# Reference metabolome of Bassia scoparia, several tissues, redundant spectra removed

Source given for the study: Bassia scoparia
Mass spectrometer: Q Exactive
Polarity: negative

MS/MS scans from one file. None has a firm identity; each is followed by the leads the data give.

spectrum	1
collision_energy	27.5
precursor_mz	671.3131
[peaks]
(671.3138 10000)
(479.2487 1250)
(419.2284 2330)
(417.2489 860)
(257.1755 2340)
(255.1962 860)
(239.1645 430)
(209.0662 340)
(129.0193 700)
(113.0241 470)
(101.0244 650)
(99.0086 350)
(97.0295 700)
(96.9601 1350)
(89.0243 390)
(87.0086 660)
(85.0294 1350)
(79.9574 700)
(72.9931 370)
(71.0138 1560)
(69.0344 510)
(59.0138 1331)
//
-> Best ion formula, uncertain: C29H51O17-. Estimated probability 0.57.
Annotated peaks: 59.0138: C2H3O2-; 69.0344: C4H5O-; 71.0138: C3H3O2-; 72.9931: C2HO3-; 85.0294: C4H5O2-; 87.0086: C3H3O3-; 89.0243: C3H5O3-; 97.0295: C5H5O2-; 99.0086: C4H3O3-; 101.0244: C4H5O3-; 113.0241: C5H5O3-; 129.0193: C5H5O4-; 209.0662: C7H13O7-; 255.1962: C15H27O3-; 257.1755: C14H25O4-; 417.2489: C21H37O8-; 419.2284: C20H35O9-; 671.3138: C29H51O17- (precursor)

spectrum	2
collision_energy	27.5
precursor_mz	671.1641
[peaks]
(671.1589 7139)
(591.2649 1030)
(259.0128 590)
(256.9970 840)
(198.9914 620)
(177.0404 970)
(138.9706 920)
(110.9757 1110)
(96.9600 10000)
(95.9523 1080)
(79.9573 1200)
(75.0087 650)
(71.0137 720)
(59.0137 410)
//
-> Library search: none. No formula scored well. Fragments with one fitting formula: 75.0087 C2H3O3-, 71.0137 C3H3O2-.

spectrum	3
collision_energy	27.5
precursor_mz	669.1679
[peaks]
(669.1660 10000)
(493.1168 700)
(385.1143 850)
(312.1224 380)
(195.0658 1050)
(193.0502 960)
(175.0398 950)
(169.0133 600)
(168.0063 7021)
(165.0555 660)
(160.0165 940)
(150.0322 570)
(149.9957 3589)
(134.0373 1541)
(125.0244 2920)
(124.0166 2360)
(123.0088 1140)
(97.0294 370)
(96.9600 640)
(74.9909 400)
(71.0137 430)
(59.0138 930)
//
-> Best ion formula, uncertain: C29H33O18-. Estimated probability 0.58.
Annotated peaks: 59.0138: C2H3O2-; 71.0137: C3H3O2-; 97.0294: C5H5O2-; 124.0166: C6H4O3-•; 125.0244: C6H5O3-; 134.0373: C8H6O2-•; 165.0555: C9H9O3-; 168.0063: C7H4O5-•; 175.0398: C10H7O3-; 193.0502: C10H9O4-; 195.0658: C10H11O4-; 385.1143: C17H21O10-; 669.1660: C29H33O18- (precursor)

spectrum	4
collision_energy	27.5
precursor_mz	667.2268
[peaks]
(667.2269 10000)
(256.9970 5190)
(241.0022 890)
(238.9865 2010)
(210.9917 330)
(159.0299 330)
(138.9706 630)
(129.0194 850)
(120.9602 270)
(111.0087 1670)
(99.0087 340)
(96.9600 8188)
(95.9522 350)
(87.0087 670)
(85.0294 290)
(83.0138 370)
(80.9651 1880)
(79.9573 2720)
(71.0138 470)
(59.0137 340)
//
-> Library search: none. No formula scored well. Fragments with one fitting formula: 129.0194 C5H5O4-, 111.0087 C5H3O3-, 87.0087 C3H3O3-, 71.0138 C3H3O2-.

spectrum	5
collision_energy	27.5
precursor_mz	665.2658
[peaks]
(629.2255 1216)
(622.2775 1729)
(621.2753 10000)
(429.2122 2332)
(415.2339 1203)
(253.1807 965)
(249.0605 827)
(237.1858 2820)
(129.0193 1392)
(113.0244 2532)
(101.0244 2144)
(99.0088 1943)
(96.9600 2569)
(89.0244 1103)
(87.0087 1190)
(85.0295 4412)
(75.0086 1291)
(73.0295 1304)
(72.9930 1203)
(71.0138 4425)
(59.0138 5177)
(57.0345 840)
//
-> Likely formula C29H46O17 ([M-H]-, ion C29H45O17-). Estimated probability 0.89.
Annotated peaks: 57.0345: C3H5O-; 59.0138: C2H3O2-; 71.0138: C3H3O2-; 72.9930: C2HO3-; 73.0295: C3H5O2-; 75.0086: C2H3O3-; 85.0295: C4H5O2-; 87.0087: C3H3O3-; 89.0244: C3H5O3-; 99.0088: C4H3O3-; 101.0244: C4H5O3-; 113.0244: C5H5O3-; 129.0193: C5H5O4-; 237.1858: C15H25O2-; 253.1807: C15H25O3-; 415.2339: C21H35O8-

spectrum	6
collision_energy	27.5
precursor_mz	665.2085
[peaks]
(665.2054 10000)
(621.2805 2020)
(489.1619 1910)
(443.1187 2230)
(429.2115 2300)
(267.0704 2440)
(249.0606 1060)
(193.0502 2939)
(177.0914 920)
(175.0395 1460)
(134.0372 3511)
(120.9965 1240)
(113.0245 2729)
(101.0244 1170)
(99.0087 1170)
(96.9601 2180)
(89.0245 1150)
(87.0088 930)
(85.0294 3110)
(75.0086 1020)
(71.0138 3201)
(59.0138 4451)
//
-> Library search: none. No formula scored well. Fragments with one fitting formula: 113.0245 C5H5O3-, 101.0244 C4H5O3-, 99.0087 C4H3O3-, 89.0245 C3H5O3-, 87.0088 C3H3O3-, 85.0294 C4H5O2-, 75.0086 C2H3O3-, 71.0138 C3H3O2-, 59.0138 C2H3O2-.

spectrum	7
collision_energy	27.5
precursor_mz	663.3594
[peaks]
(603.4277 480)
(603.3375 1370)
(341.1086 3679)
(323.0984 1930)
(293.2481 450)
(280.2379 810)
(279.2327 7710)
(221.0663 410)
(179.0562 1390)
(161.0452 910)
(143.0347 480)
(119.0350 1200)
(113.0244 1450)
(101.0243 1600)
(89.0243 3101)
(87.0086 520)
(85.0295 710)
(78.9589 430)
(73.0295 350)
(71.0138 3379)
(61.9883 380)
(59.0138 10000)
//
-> [M+CH3COO]- of C30H52O12; a weak lead is CCCCCC=CCC=CCCCCCCCC(=O)OCC1OC(OC2OC(CO)C(O)C(O)C2O)C(O)C(O)C1O or something close to it. Estimated probability 0.51.
Annotated peaks: 59.0138: C2H3O2-; 71.0138: C3H3O2-; 85.0295: C4H5O2-; 87.0086: C3H3O3-; 89.0243: C3H5O3-; 101.0243: C4H5O3-; 113.0244: C5H5O3-; 119.0350: C4H7O4-; 143.0347: C6H7O4-; 161.0452: C6H9O5-; 179.0562: C6H11O6-; 221.0663: C8H13O7-; 279.2327: C18H31O2-; 323.0984: C12H19O10-; 341.1086: C12H21O11-
Candidates for C30H52O12 [M+CH3COO]-, with the chance of each: 20% CCCCCC=CCC=CCCCCCCCC(=O)OCC1OC(OC2(CO)OC(CO)C(O)C2O)C(O)C(O)C1O; 8% CCCCCC=CCC=CCCCCCCCC(=O)OCC1OC(OC2OC(CO)C(O)C(O)C2O)C(O)C(O)C1O; 5% CCCCCC=CCC=CCCCCCCCC(=O)OCC1OC(CO)(OC2OC(CO)C(O)C(O)C2O)C(O)C1O; 4% CCCCCC=CCC=CCCCCCCCC(=O)OCC1(OC2OC(CO)C(O)C(O)C2O)OC(CO)C(O)C1O; 63% other

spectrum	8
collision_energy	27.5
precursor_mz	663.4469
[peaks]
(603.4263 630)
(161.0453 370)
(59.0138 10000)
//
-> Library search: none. Formula candidates: C38H63O9- (87% of fragment height). If right, neutral C38H64O9, [M-H]-. If C38H63O9-: fragments: 603.4263 C36H59O7-, 59.0138 C2H3O2-.

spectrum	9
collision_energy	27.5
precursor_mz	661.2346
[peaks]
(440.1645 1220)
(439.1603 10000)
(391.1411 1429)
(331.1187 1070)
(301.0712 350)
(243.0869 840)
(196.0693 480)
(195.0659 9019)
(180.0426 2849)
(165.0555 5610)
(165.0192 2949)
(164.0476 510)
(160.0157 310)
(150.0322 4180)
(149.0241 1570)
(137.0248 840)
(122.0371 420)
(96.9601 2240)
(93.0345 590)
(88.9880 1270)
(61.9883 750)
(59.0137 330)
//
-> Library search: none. No formula scored well. Fragments with one fitting formula: 165.0192 C8H5O4-, 93.0345 C6H5O-.

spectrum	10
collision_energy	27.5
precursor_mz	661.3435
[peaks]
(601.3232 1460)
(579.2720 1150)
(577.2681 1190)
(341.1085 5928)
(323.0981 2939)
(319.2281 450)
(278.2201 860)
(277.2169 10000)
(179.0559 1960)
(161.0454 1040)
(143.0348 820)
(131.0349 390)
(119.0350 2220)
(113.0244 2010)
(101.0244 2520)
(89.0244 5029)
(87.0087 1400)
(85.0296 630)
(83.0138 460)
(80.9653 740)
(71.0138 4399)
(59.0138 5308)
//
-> Likely formula C30H50O12 ([M+CH3COO]-, ion C32H53O14-). Estimated probability 0.88.
Annotated peaks: 59.0138: C2H3O2-; 71.0138: C3H3O2-; 83.0138: C4H3O2-; 85.0296: C4H5O2-; 87.0087: C3H3O3-; 89.0244: C3H5O3-; 101.0244: C4H5O3-; 113.0244: C5H5O3-; 119.0350: C4H7O4-; 143.0348: C6H7O4-; 161.0454: C6H9O5-; 179.0559: C6H11O6-; 277.2169: C18H29O2-; 319.2281: C20H31O3-; 323.0981: C12H19O10-; 577.2681: C30H41O11- (C2H12O3 lost); 601.3232: C30H49O12- (C2H4O2 lost)
Candidates for C30H50O12 [M+CH3COO]-, with the chance of each: 20% CCC=CCC=CCC=CCCCCCCCC(=O)OCC1OC(OC2(CO)OC(CO)C(O)C2O)C(O)C(O)C1O; 4% CCC=CCC=CCC=CCCCCCCCC(=O)OCC1OC(OC2OC(CO)C(O)C(O)C2O)C(O)C(O)C1O (in silico); 3% CCC=CCC=CCC=CCCCCCCCC(=O)OCC1(OC2OC(CO)C(O)C(O)C2O)OC(CO)C(O)C1O; 73% other

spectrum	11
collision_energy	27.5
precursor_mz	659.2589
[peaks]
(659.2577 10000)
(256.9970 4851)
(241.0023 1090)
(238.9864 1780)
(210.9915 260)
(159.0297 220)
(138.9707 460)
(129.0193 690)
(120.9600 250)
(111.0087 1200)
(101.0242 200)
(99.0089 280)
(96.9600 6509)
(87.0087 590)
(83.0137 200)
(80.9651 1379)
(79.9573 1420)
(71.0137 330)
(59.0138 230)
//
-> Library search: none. No formula scored well. Fragments with one fitting formula: 111.0087 C5H3O3-, 87.0087 C3H3O3-, 71.0137 C3H3O2-.

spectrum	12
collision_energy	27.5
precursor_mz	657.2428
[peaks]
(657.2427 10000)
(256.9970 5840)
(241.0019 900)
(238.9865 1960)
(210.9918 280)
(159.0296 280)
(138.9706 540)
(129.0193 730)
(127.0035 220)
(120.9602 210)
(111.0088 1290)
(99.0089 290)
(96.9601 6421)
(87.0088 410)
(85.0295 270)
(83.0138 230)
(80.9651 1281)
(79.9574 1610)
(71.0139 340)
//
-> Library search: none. No formula scored well. Fragments with one fitting formula: 111.0088 C5H3O3-, 87.0088 C3H3O3-, 71.0139 C3H3O2-.

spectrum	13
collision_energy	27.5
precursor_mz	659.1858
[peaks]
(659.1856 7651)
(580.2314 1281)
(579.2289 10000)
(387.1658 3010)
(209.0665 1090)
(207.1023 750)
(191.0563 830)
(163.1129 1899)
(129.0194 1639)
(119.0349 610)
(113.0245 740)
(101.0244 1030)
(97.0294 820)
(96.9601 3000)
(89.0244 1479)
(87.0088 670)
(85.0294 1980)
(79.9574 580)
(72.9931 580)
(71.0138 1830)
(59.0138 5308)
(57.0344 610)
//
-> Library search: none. No formula scored well. Mass differences fit SO3 to 579.2289. Fragments with one fitting formula: 163.1129 C11H15O-, 129.0194 C5H5O4-, 113.0245 C5H5O3-, 101.0244 C4H5O3-, 97.0294 C5H5O2-, 89.0244 C3H5O3-, 87.0088 C3H3O3-, 85.0294 C4H5O2-, 72.9931 C2HO3-, 71.0138 C3H3O2-, 59.0138 C2H3O2-, 57.0344 C3H5O-.

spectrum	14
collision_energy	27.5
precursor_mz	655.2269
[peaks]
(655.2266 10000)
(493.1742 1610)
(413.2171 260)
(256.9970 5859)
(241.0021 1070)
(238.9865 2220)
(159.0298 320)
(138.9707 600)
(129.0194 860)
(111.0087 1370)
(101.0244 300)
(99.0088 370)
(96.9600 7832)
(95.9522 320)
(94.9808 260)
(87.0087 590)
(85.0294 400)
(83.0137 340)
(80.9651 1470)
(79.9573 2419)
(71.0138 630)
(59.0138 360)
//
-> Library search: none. No formula scored well. Mass differences fit C6H10O5 to 493.1742. Fragments with one fitting formula: 129.0194 C5H5O4-, 111.0087 C5H3O3-, 87.0087 C3H3O3-, 85.0294 C4H5O2-, 71.0138 C3H3O2-.

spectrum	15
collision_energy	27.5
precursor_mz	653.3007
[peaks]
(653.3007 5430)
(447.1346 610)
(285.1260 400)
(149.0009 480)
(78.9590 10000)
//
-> Best ion formula, uncertain: C33H51O9P2-. Estimated probability 0.64.
Annotated peaks: 78.9590: O3P-; 149.0009: C4H6O4P-; 285.1260: C14H22O4P-; 447.1346: C19H29O8P2-; 653.3007: C33H51O9P2- (precursor)

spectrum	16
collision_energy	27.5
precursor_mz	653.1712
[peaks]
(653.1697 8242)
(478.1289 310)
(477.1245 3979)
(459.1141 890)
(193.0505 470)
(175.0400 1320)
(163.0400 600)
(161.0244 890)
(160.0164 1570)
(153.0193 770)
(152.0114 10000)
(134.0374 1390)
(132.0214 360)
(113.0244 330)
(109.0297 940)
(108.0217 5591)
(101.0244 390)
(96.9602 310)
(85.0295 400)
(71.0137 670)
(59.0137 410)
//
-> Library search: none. Formula candidates: C29H33O17- (95% of fragment height). If right, neutral C29H34O17, [M-H]-. If C29H33O17-: main product ions: 477.1245 C19H25O14-, 459.1141 C19H23O13-, 193.0505 C10H9O4-, 175.0400 C10H7O3-, 163.0400 C9H7O3-, 161.0244 C9H5O3-, 153.0193 C7H5O4-, 109.0297 C6H5O2-, 85.0295 C4H5O2-, 71.0137 C3H3O2-, 59.0137 C2H3O2-.

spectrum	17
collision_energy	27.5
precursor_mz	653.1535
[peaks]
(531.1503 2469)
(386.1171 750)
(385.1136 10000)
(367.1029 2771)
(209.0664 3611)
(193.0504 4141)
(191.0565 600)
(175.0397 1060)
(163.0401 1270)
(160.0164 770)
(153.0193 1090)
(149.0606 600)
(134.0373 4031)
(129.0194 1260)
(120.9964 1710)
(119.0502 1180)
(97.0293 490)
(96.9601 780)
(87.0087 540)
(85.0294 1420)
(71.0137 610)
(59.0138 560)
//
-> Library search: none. No formula scored well. Fragments with one fitting formula: 129.0194 C5H5O4-, 87.0087 C3H3O3-, 85.0294 C4H5O2-, 71.0137 C3H3O2-, 59.0138 C2H3O2-.

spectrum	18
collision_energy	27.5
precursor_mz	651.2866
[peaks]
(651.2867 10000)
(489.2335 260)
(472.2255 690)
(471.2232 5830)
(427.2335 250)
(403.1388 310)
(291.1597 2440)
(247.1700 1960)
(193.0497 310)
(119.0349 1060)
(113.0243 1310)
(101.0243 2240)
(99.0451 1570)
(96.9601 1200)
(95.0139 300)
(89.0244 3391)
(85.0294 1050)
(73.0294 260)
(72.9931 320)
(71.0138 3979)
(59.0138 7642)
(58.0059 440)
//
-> Best ion formula, uncertain: C29H47O16-. Estimated probability 0.77.
Annotated peaks: 59.0138: C2H3O2-; 71.0138: C3H3O2-; 72.9931: C2HO3-; 85.0294: C4H5O2-; 89.0244: C3H5O3-; 99.0451: C5H7O2-; 101.0243: C4H5O3-; 113.0243: C5H5O3-; 119.0349: C4H7O4-; 247.1700: C16H23O2-; 471.2232: C23H35O10-; 651.2867: C29H47O16- (precursor)

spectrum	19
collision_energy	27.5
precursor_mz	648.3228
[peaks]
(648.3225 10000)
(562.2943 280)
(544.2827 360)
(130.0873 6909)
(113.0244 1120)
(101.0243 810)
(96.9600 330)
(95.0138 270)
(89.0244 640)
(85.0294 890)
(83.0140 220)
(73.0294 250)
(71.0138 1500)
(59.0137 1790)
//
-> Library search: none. Formula candidates: C34H52NO7P2- (93% of fragment height). Fragments with one fitting formula: 130.0873 C6H12NO2-, 113.0244 C5H5O3-, 101.0243 C4H5O3-, 89.0244 C3H5O3-, 85.0294 C4H5O2-, 71.0138 C3H3O2-, 59.0137 C2H3O2-.

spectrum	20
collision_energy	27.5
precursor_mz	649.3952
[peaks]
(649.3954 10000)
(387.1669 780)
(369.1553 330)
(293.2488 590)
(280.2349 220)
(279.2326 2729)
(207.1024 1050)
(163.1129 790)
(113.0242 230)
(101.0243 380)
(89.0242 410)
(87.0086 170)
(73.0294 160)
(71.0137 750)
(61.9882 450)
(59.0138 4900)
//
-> Best ion formula, uncertain: C36H57O10-. Class: Fatty Acyls. Estimated probability 0.88.
Annotated peaks: 59.0138: C2H3O2-; 71.0137: C3H3O2-; 89.0242: C3H5O3-; 101.0243: C4H5O3-; 113.0242: C5H5O3-; 163.1129: C11H15O-; 207.1024: C12H15O3-; 279.2326: C18H31O2-; 293.2488: C19H33O2-; 369.1553: C18H25O8-; 387.1669: C18H27O9-; 649.3954: C36H57O10- (precursor)

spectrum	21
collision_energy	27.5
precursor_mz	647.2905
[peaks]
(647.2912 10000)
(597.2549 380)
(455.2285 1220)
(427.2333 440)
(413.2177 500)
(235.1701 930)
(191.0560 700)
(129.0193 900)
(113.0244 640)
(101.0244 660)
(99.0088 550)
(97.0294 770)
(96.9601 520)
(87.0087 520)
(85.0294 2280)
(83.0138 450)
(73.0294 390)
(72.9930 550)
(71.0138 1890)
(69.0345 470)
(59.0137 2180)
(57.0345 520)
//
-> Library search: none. Formula candidates: C34H47O10S- (100% of fragment height); C30H47O15- (96% of fragment height). If right, neutral C34H48O10S, [M-H]-. If C34H47O10S-: fragment formulas: 597.2549 C33H41O8S-, 235.1701 C15H23O2-, 191.0560 C7H11O6-, 129.0193 C5H5O4-, 113.0244 C5H5O3-, 101.0244 C4H5O3-, 99.0088 C4H3O3-, 97.0294 C5H5O2-, 96.9601 HO4S-, 87.0087 C3H3O3-, 85.0294 C4H5O2-, 83.0138 C4H3O2-, 73.0294 C3H5O2-, 72.9930 C2HO3-, 71.0138 C3H3O2-, 69.0345 C4H5O-, 59.0137 C2H3O2-, 57.0345 C3H5O-.

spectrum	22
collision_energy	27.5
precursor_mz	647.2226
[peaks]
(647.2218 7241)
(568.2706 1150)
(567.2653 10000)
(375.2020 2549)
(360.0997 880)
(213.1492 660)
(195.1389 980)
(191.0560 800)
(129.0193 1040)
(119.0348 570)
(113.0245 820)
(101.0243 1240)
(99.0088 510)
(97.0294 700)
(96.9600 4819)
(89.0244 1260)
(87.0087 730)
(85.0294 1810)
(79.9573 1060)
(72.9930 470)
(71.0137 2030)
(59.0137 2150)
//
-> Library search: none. No formula scored well. Mass differences fit SO3 to 567.2653. Fragments with one fitting formula: 113.0245 C5H5O3-, 101.0243 C4H5O3-, 99.0088 C4H3O3-, 97.0294 C5H5O2-, 89.0244 C3H5O3-, 87.0087 C3H3O3-, 85.0294 C4H5O2-, 71.0137 C3H3O2-, 59.0137 C2H3O2-.
